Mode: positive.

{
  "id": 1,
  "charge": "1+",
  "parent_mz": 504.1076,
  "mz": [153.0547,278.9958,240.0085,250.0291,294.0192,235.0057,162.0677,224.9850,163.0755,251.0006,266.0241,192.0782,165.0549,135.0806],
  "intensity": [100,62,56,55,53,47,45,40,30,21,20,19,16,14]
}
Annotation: By mass alone: 153.0547 C8H9O3+, 135.0806 C9H11O+. Ranked ion formulas (unconfirmed): C22H22N3O9S+ (score 0.38, explains 100%). Retention time: 582 s.

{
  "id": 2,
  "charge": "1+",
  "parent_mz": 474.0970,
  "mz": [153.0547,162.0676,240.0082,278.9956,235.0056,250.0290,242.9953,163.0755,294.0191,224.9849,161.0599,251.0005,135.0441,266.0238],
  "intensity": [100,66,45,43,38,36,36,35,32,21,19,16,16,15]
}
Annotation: By mass alone: 153.0547 C8H9O3+. Ranked ion formulas (unconfirmed): C21H20N3O8S+ (score 0.48, explains 100%). Retention time: 590 s.

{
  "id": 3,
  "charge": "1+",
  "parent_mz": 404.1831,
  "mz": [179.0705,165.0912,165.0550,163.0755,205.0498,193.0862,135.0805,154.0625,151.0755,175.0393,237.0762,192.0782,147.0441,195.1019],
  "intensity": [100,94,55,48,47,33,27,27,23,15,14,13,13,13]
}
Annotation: By mass alone: 165.0912 C10H13O2+, 151.0755 C9H11O2+, 135.0805 C9H11O+. Ranked ion formulas (unconfirmed): C18H31NO7P+ (score 0.42, explains 100%). Retention time: 582 s.

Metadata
Organism or sample type: Piper
Acquired on: Orbitrap ID-X
Preparation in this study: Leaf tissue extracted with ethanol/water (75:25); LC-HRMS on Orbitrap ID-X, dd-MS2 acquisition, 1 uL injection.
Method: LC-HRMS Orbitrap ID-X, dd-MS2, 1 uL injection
Extract: ethanol/water 75:25
Material: leaf
Dataset: Piper Plants LC-HRMS Screening
Tags: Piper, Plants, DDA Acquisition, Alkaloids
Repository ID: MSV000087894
